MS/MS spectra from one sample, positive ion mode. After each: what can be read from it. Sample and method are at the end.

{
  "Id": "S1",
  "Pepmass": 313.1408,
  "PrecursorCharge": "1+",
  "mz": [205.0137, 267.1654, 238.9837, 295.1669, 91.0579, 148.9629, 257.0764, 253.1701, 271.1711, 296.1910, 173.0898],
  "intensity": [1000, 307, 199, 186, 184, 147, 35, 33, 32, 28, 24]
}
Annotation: Ion formula C19H21O4+; adduct and structure open. This scan alone may not settle the call. Much of the strong signal is not assigned to this ion. Retention 13.5 min.

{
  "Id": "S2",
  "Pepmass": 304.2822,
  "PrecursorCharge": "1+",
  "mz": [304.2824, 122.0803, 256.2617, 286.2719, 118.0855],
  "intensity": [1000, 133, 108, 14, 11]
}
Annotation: Tentatively N,N-bis(2-hydroxyethyl)tridecan-1-amine oxide, CCCCCCCCCCCCC[N+]([O-])(CCO)CCO or a related isomer (C17H37NO3, [M+H]+). (p = 0.52). Retention 13.8 min.
Candidates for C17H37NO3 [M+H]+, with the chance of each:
N,N-bis(2-hydroxyethyl)tridecan-1-amine oxide, CCCCCCCCCCCCC[N+]([O-])(CCO)CCO (39%)
not listed (61%)
Peak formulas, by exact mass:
118.0855 C5H12NO2+
122.0803 C4H12NO3+
256.2617 C16H34NO+ loss of CH4O2
286.2719 C17H36NO2+ loss of H2O
304.2824 C17H38NO3+ precursor

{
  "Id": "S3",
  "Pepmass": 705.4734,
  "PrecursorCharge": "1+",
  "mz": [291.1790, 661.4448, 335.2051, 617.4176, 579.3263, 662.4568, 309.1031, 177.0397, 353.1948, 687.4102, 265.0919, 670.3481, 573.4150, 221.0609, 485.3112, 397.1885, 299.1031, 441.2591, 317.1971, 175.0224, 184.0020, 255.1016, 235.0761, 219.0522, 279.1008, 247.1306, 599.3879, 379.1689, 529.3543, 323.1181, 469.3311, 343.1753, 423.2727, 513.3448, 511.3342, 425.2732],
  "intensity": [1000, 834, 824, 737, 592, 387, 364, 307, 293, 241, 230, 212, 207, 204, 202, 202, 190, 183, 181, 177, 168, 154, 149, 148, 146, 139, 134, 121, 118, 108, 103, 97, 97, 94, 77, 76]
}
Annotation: Likely formula C37H68O12 ([M+H]+, ion C37H69O12+). This scan alone may not settle the call. (p = 0.76). Retention 14.4 min.
Candidates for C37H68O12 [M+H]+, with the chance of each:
CCCCCCCCCc1ccc(OCCOCCOCCOCCOCCOCCOCCOCCOCCOCCOCCO)cc1 (38%)
not listed (62%)
Peak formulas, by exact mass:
175.0224 C6H7O6+
247.1306 C15H19O3+
279.1008 C18H15O3+
291.1790 C14H27O6+
299.1031 C21H15O2+
335.2051 C16H31O7+
353.1948 C19H29O6+
425.2732 C20H41O9+
469.3311 C23H49O9+
529.3543 C25H53O11+
617.4176 C33H61O10+ loss of C4H8O2
661.4448 C35H65O11+ loss of C2H4O

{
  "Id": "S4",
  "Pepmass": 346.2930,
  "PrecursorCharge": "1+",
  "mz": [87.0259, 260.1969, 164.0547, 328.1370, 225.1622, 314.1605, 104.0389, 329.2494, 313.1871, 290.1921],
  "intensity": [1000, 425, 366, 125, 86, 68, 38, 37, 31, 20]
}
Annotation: Ion formula C19H40NO4+; adduct and structure open. This scan alone may not settle the call. Much of the strong signal is not assigned to this ion. Retention 13.2 min.

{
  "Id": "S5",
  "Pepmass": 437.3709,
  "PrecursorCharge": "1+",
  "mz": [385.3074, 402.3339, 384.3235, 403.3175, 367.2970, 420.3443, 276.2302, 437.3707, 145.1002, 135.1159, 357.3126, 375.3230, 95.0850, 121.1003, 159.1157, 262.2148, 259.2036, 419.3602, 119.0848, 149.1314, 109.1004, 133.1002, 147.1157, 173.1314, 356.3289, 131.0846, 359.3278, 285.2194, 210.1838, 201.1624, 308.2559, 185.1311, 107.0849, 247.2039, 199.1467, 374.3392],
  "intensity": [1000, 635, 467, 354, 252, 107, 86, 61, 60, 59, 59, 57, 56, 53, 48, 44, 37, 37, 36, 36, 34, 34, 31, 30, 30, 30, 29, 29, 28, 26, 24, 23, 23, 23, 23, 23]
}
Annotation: Best ion formula, uncertain: C26H49N2O3+. This scan alone may not settle the call. Retention 13.0 min.

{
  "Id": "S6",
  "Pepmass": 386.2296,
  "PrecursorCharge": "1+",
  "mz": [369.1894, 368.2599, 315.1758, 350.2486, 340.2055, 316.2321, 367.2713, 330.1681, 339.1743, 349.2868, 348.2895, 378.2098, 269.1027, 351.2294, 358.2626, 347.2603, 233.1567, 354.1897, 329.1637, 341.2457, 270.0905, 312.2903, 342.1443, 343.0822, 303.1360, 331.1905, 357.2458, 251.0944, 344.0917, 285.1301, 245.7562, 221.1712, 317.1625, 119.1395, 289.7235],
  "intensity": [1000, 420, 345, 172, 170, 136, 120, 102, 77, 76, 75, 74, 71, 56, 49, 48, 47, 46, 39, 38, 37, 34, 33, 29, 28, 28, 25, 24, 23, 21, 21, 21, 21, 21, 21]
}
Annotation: Best ion formula, uncertain: C23H32NO4+. Much of the strong signal is not assigned to this ion. Retention 14.2 min.

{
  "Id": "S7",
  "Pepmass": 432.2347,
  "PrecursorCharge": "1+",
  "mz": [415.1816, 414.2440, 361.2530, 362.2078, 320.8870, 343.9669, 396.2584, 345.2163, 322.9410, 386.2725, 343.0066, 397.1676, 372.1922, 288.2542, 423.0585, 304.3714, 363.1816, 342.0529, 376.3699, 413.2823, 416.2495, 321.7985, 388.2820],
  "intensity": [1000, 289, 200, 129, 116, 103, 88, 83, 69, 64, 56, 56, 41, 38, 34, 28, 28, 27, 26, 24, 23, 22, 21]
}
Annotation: Best ion formula, uncertain: C24H34NO6+. This scan alone may not settle the call. Much of the strong signal is not assigned to this ion. Retention 13.6 min.

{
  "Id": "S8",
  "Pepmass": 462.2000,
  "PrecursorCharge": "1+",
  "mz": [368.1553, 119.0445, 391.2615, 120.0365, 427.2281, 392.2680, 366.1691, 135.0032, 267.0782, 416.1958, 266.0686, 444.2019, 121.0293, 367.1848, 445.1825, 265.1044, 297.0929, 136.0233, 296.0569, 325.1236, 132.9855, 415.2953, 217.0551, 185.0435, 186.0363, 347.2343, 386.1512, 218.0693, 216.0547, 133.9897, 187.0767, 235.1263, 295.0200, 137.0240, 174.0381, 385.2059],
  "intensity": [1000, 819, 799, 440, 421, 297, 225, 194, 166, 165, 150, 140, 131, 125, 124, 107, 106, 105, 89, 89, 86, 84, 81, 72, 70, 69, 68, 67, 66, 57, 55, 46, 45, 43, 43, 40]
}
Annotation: Best ion formula, uncertain: C26H28N3O5+. This scan alone may not settle the call. Retention 13.0 min.

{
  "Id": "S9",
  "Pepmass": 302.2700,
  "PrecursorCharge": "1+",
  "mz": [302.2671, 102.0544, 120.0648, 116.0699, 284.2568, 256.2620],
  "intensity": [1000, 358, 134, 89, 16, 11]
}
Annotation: Fragments with one fitting formula: 120.0648 C4H10NO3+, 116.0699 C5H10NO2+, 102.0544 C4H8NO2+. No confident formula. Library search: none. Retention 12.9 min.

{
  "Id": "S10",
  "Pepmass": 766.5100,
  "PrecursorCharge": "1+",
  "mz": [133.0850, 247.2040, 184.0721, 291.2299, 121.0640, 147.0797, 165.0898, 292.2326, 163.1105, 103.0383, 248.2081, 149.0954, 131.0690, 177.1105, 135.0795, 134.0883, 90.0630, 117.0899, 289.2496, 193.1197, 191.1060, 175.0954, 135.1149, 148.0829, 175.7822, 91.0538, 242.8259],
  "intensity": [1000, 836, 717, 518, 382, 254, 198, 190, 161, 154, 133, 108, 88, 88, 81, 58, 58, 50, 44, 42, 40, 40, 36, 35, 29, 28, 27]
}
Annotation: Fragments with one fitting formula: 149.0954 C10H13O+, 103.0383 C4H7O3+. No confident formula. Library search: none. Retention 14.1 min.

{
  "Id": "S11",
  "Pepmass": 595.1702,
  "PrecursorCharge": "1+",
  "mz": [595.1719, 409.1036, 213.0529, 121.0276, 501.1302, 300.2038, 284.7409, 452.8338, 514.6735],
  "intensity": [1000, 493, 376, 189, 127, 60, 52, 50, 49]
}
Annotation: Best ion formula, uncertain: C38H27O7+. (p = 0.58). Retention 13.4 min.
Peak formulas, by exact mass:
121.0276 C7H5O2+
213.0529 C13H9O3+
409.1036 C26H17O5+
501.1302 C32H21O6+ loss of C6H6O
595.1719 C38H27O7+ precursor

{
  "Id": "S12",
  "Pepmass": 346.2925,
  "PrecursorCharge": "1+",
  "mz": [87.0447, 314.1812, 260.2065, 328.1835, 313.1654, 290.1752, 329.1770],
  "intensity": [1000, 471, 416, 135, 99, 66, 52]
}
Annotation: Best ion formula, uncertain: C19H40NO4+. This scan alone may not settle the call. Retention 14.3 min.

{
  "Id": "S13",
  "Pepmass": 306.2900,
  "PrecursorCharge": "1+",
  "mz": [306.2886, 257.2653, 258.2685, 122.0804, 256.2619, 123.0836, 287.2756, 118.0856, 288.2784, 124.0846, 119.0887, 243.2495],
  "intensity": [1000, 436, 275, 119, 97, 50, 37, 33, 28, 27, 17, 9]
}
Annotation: No confident formula. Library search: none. Retention 13.2 min.

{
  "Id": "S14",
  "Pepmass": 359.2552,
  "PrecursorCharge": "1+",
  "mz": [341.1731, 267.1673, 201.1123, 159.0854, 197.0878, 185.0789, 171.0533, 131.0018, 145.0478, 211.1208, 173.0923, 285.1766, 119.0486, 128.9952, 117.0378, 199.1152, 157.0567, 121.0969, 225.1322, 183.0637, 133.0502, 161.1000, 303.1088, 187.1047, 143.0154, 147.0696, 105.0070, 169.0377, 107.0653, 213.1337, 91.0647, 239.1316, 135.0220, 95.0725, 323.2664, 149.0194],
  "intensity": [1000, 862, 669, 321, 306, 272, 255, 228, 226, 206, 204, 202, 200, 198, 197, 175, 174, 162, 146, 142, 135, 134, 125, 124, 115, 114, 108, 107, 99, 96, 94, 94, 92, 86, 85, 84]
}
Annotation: Best ion formula, uncertain: C23H35O3+. Much of the strong signal is not assigned to this ion. Retention 13.9 min.

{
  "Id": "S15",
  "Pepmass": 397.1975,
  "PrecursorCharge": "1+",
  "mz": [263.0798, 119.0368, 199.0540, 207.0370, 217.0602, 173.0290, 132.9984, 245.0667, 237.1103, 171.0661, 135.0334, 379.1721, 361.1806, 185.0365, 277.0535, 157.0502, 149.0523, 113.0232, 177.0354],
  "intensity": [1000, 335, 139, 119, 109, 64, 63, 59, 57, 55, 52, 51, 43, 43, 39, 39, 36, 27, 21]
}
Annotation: Ion formula C24H29O5+; adduct and structure open. This scan alone may not settle the call. Much of the strong signal is not assigned to this ion. Retention 14.0 min.

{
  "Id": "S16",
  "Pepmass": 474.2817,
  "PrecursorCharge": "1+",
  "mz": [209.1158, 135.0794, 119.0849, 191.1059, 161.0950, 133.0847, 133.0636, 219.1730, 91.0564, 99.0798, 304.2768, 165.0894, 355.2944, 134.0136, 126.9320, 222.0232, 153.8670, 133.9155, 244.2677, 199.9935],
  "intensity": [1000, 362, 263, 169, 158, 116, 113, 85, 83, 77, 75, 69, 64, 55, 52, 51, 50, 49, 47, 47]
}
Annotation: Likely formula C27H36O6 ([M+NH4]+, ion C27H40NO6+). (p = 0.84). Retention 13.2 min.
Peak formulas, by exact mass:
99.0798 C6H11O+
119.0849 C9H11+
133.0636 C9H9O+
135.0794 C9H11O+
161.0950 C11H13O+
165.0894 C10H13O2+
191.1059 C12H15O2+
209.1158 C12H17O3+
219.1730 C15H23O+

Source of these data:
Species: Homo sapiens
MS platform: LTQ Orbitrap Velos
Preparation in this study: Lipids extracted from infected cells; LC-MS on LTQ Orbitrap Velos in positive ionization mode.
Run details: treatment: mock infection; method: lipidomics, positive ionization, LTQ Orbitrap Velos; dose: MOI 5; material: cells; time: 72 h post-infection; strain: 2B4
Project: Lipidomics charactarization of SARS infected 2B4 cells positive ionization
